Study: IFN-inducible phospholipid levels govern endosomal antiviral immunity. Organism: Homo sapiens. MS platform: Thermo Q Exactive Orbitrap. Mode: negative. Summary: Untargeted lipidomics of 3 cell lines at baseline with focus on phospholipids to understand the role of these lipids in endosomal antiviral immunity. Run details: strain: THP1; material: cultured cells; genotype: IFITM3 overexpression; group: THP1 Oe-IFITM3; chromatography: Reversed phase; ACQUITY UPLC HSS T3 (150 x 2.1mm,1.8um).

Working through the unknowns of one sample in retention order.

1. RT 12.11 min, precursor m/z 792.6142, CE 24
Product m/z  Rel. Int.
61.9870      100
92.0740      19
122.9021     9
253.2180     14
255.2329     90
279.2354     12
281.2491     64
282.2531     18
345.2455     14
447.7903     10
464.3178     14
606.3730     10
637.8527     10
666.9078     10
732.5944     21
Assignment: Composition C43H87NO9P-; not identified further. Class: Glycerophospholipids. The spectrum may be mixed.
Annotated peaks: 253.2180 C16H29O2-; 255.2329 C16H31O2-; 281.2491 C18H33O2-; 732.5944 C41H83NO7P- (loss of C2H4O2)

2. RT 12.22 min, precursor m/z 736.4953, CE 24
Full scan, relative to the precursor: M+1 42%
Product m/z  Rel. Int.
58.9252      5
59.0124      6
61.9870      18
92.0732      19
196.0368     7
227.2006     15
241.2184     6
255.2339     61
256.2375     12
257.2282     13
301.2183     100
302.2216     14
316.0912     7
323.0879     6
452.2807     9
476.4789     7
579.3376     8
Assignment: Ion formula probably C41H71NO8P-. The call may need more than this one scan.
Annotated peaks: 241.2184 C15H29O2-; 255.2339 C16H31O2-; 257.2282 C19H29-; 301.2183 C20H29O2-

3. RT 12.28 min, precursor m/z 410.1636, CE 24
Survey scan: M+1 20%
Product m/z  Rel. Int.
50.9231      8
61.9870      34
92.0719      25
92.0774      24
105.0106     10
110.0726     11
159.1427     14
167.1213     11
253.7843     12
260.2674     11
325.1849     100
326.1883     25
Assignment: Unassigned.

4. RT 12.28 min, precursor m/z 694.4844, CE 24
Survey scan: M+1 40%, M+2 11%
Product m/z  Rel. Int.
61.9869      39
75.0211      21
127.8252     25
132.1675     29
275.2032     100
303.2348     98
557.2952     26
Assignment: Ion formula probably C39H69NO7P-.
Annotated peaks: 275.2032 C18H27O2-

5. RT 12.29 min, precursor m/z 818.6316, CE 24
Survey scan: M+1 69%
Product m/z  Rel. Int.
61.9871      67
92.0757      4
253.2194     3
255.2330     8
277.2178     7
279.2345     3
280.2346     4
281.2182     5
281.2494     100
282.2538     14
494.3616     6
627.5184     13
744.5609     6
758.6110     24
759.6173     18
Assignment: Ion formula probably C45H89NO9P-. The call may need more than this one scan.
Annotated peaks: 255.2330 C16H31O2-; 277.2178 C18H29O2-; 281.2494 C18H33O2-; 494.3616 C25H53NO6P-

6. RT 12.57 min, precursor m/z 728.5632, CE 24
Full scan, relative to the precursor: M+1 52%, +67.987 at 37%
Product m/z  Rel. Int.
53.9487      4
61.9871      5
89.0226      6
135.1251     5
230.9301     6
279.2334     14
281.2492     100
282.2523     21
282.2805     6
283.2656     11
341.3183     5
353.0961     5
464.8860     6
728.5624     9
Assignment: C41H79NO7P-; most likely C41H80NO7P as [M-H]-. No structure assigned.
Annotated peaks: 279.2334 C18H31O2-; 281.2492 C18H33O2-; 282.2805 C18H36NO-; 283.2656 C18H35O2-; 728.5624 C41H79NO7P- (precursor)

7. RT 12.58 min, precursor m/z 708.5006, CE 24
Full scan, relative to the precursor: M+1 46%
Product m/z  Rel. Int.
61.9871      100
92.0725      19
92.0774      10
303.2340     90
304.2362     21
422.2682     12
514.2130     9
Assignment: Composition C40H71NO7P-; not identified further.

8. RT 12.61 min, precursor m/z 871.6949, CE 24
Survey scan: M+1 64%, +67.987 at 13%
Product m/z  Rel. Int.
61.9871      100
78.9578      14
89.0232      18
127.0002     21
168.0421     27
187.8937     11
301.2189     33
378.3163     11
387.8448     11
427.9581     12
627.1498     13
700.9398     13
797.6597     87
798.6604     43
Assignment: Composition C49H96N2O8P-; not identified further.

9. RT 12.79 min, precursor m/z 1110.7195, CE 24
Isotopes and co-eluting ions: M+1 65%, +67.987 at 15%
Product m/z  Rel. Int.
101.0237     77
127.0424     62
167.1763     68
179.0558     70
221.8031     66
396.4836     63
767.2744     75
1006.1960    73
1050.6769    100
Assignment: Ion formula probably C56H104NO20-. Much of the strong signal is not assigned to this ion.

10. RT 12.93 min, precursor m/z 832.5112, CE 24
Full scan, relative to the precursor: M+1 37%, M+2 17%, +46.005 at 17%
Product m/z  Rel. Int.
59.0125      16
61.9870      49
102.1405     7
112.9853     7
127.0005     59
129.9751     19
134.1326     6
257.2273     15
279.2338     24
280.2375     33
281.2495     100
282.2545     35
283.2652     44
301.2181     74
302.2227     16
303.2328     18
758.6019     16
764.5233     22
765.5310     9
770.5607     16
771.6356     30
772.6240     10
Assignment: Ion formula probably C44H76NNaO10P-. Another ion of the same compound would help confirm this.
Annotated peaks: 112.9853 C2H2NaO4-; 257.2273 C19H29-; 279.2338 C18H31O2-; 281.2495 C18H33O2-; 283.2652 C18H35O2-; 301.2181 C20H29O2-; 303.2328 C20H31O2-

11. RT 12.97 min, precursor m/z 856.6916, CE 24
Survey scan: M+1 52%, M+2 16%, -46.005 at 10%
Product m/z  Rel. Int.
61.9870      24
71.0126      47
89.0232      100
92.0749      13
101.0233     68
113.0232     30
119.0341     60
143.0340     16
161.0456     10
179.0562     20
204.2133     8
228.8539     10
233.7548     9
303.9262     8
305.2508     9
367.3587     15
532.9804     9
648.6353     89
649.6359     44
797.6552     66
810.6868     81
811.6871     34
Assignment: Composition C49H94NO10-; not identified further.

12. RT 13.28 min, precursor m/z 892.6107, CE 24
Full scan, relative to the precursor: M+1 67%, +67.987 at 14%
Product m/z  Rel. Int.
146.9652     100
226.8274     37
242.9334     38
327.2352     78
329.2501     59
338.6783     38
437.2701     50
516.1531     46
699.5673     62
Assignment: Ion formula probably C50H87NO10P-. A better scan would help confirm this. Much of the strong signal is not assigned to this ion.

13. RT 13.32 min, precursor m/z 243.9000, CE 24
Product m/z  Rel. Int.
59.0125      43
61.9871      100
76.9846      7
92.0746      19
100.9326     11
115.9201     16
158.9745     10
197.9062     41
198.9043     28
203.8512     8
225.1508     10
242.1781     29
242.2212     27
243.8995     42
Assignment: Reads as inorganic or metal-containing ion.

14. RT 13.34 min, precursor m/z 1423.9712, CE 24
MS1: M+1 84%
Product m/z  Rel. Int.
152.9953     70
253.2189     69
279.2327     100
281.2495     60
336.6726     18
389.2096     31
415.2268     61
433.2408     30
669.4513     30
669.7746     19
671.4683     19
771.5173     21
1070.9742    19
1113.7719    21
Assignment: C79H141O17P2-; most likely C79H142O17P2 as [M-H]-. No structure assigned.
Annotated peaks: 152.9953 C3H6O5P-; 279.2327 C18H31O2-; 281.2495 C18H33O2-; 389.2096 C19H34O6P-; 415.2268 C21H36O6P-; 1070.9742 C69H131O5P-•

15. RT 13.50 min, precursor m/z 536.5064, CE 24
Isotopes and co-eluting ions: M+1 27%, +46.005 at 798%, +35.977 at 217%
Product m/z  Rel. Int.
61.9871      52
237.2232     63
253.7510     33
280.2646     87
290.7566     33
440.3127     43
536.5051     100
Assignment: Ion formula probably C34H66NO3-.
